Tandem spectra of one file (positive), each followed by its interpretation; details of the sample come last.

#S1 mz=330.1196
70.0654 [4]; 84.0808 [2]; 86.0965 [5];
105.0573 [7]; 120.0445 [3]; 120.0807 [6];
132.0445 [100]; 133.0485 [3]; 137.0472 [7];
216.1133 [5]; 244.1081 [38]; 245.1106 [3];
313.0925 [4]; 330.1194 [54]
By mass alone: 120.0807 C8H10N+. Observed at 124 s.

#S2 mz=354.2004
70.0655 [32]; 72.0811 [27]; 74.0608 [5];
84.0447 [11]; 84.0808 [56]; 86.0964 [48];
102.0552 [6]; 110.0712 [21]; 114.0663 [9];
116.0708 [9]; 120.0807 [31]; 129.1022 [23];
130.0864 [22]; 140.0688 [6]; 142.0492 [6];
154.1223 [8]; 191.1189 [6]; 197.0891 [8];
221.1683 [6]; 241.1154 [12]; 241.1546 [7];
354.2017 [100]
Ion C15H29N3NaO5+, likely [M+Na]+ of C15H29N3O5; structure open. Observed at 124 s.
Fragment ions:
m/z 70.0655 C4H8N+
m/z 72.0811 C4H10N+
m/z 74.0608 C3H8NO+
m/z 84.0447 C4H6NO+
m/z 84.0808 C5H10N+
m/z 86.0964 C5H12N+
m/z 102.0552 C4H8NO2+
m/z 110.0712 C5H8N3+
m/z 114.0663 C4H8N3O+
m/z 116.0708 C5H10NO2+
m/z 120.0807 C8H10N+
m/z 129.1022 C6H13N2O+
m/z 130.0864 C6H12NO2+
m/z 140.0688 C5H11NNaO2+
m/z 142.0492 C6H8NO3+
m/z 154.1223 C9H16NO+
m/z 191.1189 C11H15N2O+
m/z 197.0891 C7H14N2NaO3+
m/z 241.1154 C9H18N2NaO4+
m/z 241.1546 C12H21N2O3+
m/z 354.2017 precursor

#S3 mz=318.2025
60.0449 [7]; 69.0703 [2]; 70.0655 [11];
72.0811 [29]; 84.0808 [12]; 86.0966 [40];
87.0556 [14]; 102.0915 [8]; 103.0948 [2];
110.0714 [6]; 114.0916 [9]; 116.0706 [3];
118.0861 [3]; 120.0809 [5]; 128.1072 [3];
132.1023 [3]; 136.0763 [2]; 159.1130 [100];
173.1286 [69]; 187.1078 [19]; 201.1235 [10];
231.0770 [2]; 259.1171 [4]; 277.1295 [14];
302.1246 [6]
[M+H]+ of C14H27N3O5; a weak lead is Ser-Val-Leu, CC(C)CC(NC(=O)C(NC(=O)C(N)CO)C(C)C)C(=O)O or something close to it. Class: Carboxylic acids and derivatives. Observed at 125 s.
Fragment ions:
m/z 60.0449 C2H6NO+
m/z 70.0655 C4H8N+
m/z 72.0811 C4H10N+
m/z 84.0808 C5H10N+
m/z 86.0966 C5H12N+
m/z 87.0556 C3H7N2O+
m/z 102.0915 C5H12NO+
m/z 110.0714 C5H8N3+
m/z 114.0916 C6H12NO+
m/z 120.0809 C8H10N+
m/z 159.1130 C7H15N2O2+
m/z 173.1286 C8H17N2O2+
m/z 187.1078 C8H15N2O3+
m/z 201.1235 C9H17N2O3+
Structure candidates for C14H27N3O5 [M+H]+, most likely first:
Ser-Val-Ile, CCC(C)C(NC(=O)C(NC(=O)C(N)CO)C(C)C)C(=O)O: 0.20
Ser-Val-Leu, CC(C)CC(NC(=O)C(NC(=O)C(N)CO)C(C)C)C(=O)O: 0.15
Ser-Leu-Val, CC(C)CC(NC(=O)C(N)CO)C(=O)NC(C(=O)O)C(C)C: 0.07
other: 0.58

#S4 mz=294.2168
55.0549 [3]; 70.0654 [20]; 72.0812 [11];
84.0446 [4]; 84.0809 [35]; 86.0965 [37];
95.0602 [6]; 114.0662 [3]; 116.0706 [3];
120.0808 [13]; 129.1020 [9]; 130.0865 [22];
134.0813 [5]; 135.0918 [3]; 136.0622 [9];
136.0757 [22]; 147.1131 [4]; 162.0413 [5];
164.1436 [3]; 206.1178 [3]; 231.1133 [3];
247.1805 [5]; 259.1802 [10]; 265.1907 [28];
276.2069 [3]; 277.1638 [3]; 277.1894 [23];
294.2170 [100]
Tentative composition C16H28N3O2+. This scan alone may not settle the call. Observed at 124 s.
Fragment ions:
m/z 55.0549 C4H7+
m/z 70.0654 C4H8N+
m/z 72.0812 C4H10N+
m/z 84.0446 C4H6NO+
m/z 84.0809 C5H10N+
m/z 86.0965 C5H12N+
m/z 95.0602 C5H7N2+
m/z 114.0662 C4H8N3O+
m/z 116.0706 C5H10NO2+
m/z 120.0808 C8H10N+
m/z 129.1020 C6H13N2O+
m/z 130.0865 C6H12NO2+
m/z 135.0918 C8H11N2+
m/z 136.0757 C8H10NO+
m/z 147.1131 C6H15N2O2+
m/z 164.1436 C11H18N+
m/z 206.1178 C12H16NO2+
m/z 247.1805 C15H23N2O+
m/z 259.1802 C16H23N2O+
m/z 265.1907 C15H25N2O2+
m/z 276.2069 C16H26N3O+
m/z 294.2170 precursor

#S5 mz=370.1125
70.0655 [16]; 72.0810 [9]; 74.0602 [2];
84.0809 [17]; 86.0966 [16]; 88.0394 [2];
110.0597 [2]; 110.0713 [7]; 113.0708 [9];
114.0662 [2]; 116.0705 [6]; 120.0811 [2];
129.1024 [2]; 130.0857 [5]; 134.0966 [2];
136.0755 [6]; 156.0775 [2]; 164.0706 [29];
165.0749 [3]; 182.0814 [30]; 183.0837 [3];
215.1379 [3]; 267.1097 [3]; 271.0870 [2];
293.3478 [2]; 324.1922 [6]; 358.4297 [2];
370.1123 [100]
Tentative composition C15H17N5NaO5+. Another ion of the same compound would help confirm this. Observed at 125 s.
Fragment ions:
m/z 70.0655 C4H8N+
m/z 72.0810 C4H10N+
m/z 74.0602 C3H8NO+
m/z 84.0809 C5H10N+
m/z 86.0966 C5H12N+
m/z 88.0394 C3H6NO2+
m/z 110.0597 C6H8NO+
m/z 110.0713 C5H8N3+
m/z 113.0708 C5H9N2O+
m/z 114.0662 C4H8N3O+
m/z 116.0705 C5H10NO2+
m/z 120.0811 C8H10N+
m/z 129.1024 C6H13N2O+
m/z 130.0857 C6H12NO2+
m/z 134.0966 C9H12N+
m/z 136.0755 C8H10NO+
m/z 156.0775 C6H10N3O2+
m/z 164.0706 C9H10NO2+
m/z 182.0814 C9H12NO3+
m/z 370.1123 precursor

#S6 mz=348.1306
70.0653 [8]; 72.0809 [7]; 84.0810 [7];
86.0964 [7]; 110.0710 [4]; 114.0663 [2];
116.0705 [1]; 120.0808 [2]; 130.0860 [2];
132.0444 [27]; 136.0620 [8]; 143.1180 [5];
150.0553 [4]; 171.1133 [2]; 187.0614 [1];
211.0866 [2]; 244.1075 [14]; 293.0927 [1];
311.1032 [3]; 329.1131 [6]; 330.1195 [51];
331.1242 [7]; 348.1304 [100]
Tentative composition C15H18N5O5+. Another ion of the same compound would help confirm this. Observed at 125 s.
Fragment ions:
m/z 70.0653 C4H8N+
m/z 72.0809 C4H10N+
m/z 84.0810 C5H10N+
m/z 86.0964 C5H12N+
m/z 110.0710 C5H8N3+
m/z 132.0444 C8H6NO+
m/z 136.0620 C5H6N5+
m/z 150.0553 C8H8NO2+
m/z 211.0866 C13H11N2O+
m/z 244.1075 C13H14N3O2+
m/z 329.1131 C15H15N5O4+•
m/z 330.1195 C15H16N5O4+
m/z 348.1304 precursor

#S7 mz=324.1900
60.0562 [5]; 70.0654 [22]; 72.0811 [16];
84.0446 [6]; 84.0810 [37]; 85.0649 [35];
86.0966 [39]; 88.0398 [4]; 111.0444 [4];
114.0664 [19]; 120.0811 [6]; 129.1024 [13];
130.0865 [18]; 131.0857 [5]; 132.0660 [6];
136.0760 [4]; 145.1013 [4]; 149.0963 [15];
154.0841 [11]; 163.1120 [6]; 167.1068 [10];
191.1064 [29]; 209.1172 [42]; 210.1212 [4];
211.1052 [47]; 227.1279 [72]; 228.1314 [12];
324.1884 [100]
Ion C14H27N3NaO4+, likely [M+Na]+ of C14H27N3O4; structure open. This scan alone may not settle the call. Observed at 126 s.
Fragment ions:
m/z 70.0654 C4H8N+
m/z 72.0811 C4H10N+
m/z 84.0446 C4H6NO+
m/z 84.0810 C5H10N+
m/z 85.0649 C5H9O+
m/z 86.0966 C5H12N+
m/z 88.0398 C3H6NO2+
m/z 111.0444 C6H7O2+
m/z 114.0664 C4H8N3O+
m/z 120.0811 C8H10N+
m/z 129.1024 C6H13N2O+
m/z 130.0865 C6H12NO2+
m/z 131.0857 C10H11+
m/z 132.0660 C5H10NO3+
m/z 136.0760 C8H10NO+
m/z 145.1013 C11H13+
m/z 149.0963 C10H13O+
m/z 154.0841 C6H13NNaO2+
m/z 163.1120 C11H15O+
m/z 167.1068 C10H15O2+
m/z 191.1064 C12H15O2+
m/z 209.1172 C12H17O3+
m/z 211.1052 C8H16N2NaO3+
m/z 227.1279 C12H19O4+
m/z 324.1884 precursor
Structure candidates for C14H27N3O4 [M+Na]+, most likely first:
Leu-Ala-Val, CC(C)CC(N)C(=O)NC(C)C(=O)NC(C(=O)O)C(C)C: 0.06
Ile-Ala-Val, CCC(C)C(N)C(=O)NC(C)C(=O)NC(C(=O)O)C(C)C: 0.05
Ala-Leu-Val, CC(C)CC(NC(=O)C(C)N)C(=O)NC(C(=O)O)C(C)C: 0.05
Ala-Ile-Val, CCC(C)C(NC(=O)C(C)N)C(=O)NC(C(=O)O)C(C)C: 0.04
other: 0.80

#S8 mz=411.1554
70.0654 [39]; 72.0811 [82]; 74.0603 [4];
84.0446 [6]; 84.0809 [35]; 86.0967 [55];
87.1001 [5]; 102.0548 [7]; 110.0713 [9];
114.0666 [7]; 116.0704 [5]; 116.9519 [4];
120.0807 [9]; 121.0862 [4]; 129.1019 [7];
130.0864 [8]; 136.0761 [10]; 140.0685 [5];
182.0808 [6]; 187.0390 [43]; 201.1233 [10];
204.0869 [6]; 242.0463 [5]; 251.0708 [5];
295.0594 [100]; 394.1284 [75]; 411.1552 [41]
Mass differences fit NH3 to 394.1284. Formula candidates: C22H23N2O6+ (91% of fragment height); C14H27N4O8S+ (97% of fragment height). If C22H23N2O6+: fragments: 394.1284 C22H20NO6+, 295.0594 C17H11O5+, 251.0708 C16H11O3+, 204.0869 C8H14NO5+, 187.0390 C11H7O3+, 182.0808 C9H12NO3+, 136.0761 C8H10NO+, 130.0864 C6H12NO2+, 129.1019 C6H13N2O+, 120.0807 C8H10N+, 116.0704 C5H10NO2+, 102.0548 C4H8NO2+, 86.0967 C5H12N+, 84.0809 C5H10N+, 84.0446 C4H6NO+, 74.0603 C3H8NO+, 72.0811 C4H10N+, 70.0654 C4H8N+. Observed at 126 s.
